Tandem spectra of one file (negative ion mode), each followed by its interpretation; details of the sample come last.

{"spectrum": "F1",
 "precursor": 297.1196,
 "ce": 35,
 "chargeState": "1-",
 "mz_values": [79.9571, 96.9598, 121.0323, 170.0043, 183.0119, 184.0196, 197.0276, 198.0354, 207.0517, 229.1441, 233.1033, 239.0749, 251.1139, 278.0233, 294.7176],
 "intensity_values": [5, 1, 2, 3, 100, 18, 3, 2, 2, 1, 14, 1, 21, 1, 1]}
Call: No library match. No formula scored well. The spectrum may be mixed. Elutes at 9.6 min.

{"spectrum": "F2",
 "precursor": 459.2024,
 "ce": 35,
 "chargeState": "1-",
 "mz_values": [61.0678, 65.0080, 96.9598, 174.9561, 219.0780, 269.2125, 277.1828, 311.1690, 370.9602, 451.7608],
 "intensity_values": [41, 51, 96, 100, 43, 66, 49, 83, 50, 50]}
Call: Ion formula probably C25H31O8-. This scan alone may not settle the call. Some main peaks are unassigned, so the spectrum may be mixed. Elutes at 9.6 min.

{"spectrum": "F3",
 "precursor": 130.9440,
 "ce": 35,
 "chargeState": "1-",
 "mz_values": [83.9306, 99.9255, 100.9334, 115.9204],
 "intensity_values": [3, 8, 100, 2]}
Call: Likely inorganic or metal-containing ion. (p = 0.80). Elutes at 9.7 min.

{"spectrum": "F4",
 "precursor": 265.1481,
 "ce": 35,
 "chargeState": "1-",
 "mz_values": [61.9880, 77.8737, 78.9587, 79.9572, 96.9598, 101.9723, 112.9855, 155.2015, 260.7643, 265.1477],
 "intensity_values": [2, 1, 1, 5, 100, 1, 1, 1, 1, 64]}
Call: Likely Dodecyl sulfate, CCCCCCCCCCCCOS(=O)(=O)O or a close isomer (C12H26O4S, [M-H]-). (p = 0.73). Elutes at 9.6 min.
Ranked candidates for C12H26O4S [M-H]-: 0.73 Dodecyl sulfate, CCCCCCCCCCCCOS(=O)(=O)O | 0.27 other
Peak assignments: m/z 265.1477 precursor | m/z 96.9598 HO4S-

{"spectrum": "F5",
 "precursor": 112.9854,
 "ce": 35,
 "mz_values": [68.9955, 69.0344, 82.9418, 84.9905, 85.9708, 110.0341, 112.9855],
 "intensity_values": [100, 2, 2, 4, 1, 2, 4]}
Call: [M-H]- of C2HF3O2, probably Trifluoroacetic acid, O=C(O)C(F)(F)F. Likely class: Carboxylic acids and derivatives. (p = 0.81). Elutes at 9.6 min.
Ranked candidates for C2HF3O2 [M-H]-: 0.81 Trifluoroacetic acid, O=C(O)C(F)(F)F | 0.19 other
Peak assignments: m/z 112.9855 precursor | m/z 84.9905 CF3O- | m/z 68.9955 CF3-

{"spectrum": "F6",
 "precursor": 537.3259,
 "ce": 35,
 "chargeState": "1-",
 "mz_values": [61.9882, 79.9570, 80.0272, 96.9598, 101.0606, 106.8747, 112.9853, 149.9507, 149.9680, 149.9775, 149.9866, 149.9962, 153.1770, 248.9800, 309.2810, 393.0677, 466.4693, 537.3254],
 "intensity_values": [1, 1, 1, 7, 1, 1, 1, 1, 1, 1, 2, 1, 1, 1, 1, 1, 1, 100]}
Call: Composition C30H49O6S-; not identified further. This scan alone may not settle the call. Elutes at 9.6 min.

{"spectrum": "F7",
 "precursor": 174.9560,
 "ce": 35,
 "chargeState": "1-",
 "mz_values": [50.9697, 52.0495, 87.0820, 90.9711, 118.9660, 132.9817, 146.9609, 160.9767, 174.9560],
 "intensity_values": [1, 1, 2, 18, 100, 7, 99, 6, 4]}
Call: Probably not a sample metabolite as such: calcium adduct ion, CaC3H3O6-. (p = 0.89). Elutes at 9.7 min.

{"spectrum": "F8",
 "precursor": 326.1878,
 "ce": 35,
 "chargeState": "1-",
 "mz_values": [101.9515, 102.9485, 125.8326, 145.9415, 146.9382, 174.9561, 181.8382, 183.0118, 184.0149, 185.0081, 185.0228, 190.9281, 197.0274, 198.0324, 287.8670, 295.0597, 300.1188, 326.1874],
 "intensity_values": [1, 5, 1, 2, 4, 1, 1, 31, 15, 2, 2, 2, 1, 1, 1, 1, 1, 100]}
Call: Tentatively 4-dodecan-6-ylbenzenesulfonic acid, CCCCCCC(CCCCC)c1ccc(S(=O)(=O)O)cc1 or a related isomer (C18H30O3S, [M-H]-). Likely class: Benzene and substituted derivatives. What was isolated is the M+1 isotope of that ion. (p = 0.51). Elutes at 9.6 min.

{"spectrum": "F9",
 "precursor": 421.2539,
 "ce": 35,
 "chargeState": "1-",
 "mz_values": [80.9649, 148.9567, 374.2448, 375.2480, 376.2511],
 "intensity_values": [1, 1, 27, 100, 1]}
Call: Composition C22H34N3O5-; not identified further. What was isolated is the M+1 isotope of that ion. Elutes at 9.6 min.

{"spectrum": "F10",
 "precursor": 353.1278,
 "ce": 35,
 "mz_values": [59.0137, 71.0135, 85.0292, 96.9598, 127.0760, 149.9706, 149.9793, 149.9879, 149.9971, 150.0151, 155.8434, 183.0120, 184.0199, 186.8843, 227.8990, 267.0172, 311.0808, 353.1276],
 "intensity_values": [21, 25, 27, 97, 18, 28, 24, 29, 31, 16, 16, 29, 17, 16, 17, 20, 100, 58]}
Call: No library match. No formula scored well. Precursor loses C3H6 to 311.0808. Elutes at 9.7 min.

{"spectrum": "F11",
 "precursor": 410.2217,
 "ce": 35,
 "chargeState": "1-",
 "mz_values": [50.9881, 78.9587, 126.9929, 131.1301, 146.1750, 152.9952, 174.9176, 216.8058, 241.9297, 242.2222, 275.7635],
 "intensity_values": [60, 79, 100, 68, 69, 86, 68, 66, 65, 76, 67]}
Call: Ion formula probably C21H33ClN3O3-. This scan alone may not settle the call. Elutes at 9.7 min.

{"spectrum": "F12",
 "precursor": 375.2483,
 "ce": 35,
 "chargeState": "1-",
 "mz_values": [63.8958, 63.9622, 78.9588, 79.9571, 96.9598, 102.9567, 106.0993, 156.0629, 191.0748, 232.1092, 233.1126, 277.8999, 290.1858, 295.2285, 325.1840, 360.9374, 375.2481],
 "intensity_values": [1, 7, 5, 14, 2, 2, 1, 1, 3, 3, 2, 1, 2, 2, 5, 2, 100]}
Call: Ion formula probably C21H32N3O3-. What was isolated is the M+1 isotope of that ion. Elutes at 9.6 min.

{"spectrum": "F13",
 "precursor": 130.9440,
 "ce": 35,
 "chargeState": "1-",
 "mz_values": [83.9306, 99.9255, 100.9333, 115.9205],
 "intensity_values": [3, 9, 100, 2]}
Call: Likely inorganic or metal-containing ion. (p = 0.80). Elutes at 9.6 min.

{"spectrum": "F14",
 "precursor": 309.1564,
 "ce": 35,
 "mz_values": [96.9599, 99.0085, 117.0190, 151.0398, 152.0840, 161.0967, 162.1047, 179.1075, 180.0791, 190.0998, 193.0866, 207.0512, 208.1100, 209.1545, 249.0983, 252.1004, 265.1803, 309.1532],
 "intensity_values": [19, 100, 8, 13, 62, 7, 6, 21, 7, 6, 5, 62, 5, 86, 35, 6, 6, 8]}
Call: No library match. No formula scored well. The spectrum may be mixed. Elutes at 9.7 min.

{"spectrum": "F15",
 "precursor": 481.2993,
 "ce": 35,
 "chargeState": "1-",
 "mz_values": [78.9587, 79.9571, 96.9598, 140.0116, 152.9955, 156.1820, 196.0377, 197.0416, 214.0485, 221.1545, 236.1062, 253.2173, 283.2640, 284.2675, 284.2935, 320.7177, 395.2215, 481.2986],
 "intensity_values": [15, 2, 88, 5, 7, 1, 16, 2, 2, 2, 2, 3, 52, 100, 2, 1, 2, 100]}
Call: Ion C27H45O5S-, likely [M-H]- of C27H46O5S; structure open. Likely class: Steroids and steroid derivatives. (p = 0.94). Elutes at 9.7 min.
Ranked candidates for C27H46O5S [M-H]-: 0.45 larsucosterol, CC(CCCC(C)(C)O)C1CCC2C3CC=C4CC(OS(=O)(=O)O)CCC4(C)C3CCC12C | 0.07 CC(C)CCCC(C)C1CCC2C3CC4OC45CC(OS(=O)(=O)O)CCC5(C)C3CCC12C | 0.05 hydroxycholesterol 3-sulfate, CC(C)C(O)CCC(C)C1CCC2C3CC=C4CC(OS(=O)(=O)O)CCC4(C)C3CCC12C | 0.04 hydroxycholesterol 24-sulfate, CC(C)C(CCC(C)C1CCC2C3CC=C4CC(O)CCC4(C)C3CCC12C)OS(=O)(=O)O | 0.04 CC(C)CCCC(C)C1CCC2C3C(O)C=C4CC(OS(=O)(=O)O)CCC4(C)C3CCC12C | 0.35 other
Peak assignments: m/z 481.2986 precursor | m/z 283.2640 C18H35O2- | m/z 196.0377 C9H8O5-• | m/z 96.9598 HO4S-

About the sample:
Source: Homo sapiens
Mass spectrometer: Thermo Fusion Tribrid Orbitrap
Run details: treatment: before FMT-AID; clinical group: ulcerative colitis; material: colon biopsy; sample source: Biopsy; chromatography: Reversed phase; ACQUITY UPLC CSH C18 (100 x 1 mm, 1.7 um); factor: Pre-FMT
Project: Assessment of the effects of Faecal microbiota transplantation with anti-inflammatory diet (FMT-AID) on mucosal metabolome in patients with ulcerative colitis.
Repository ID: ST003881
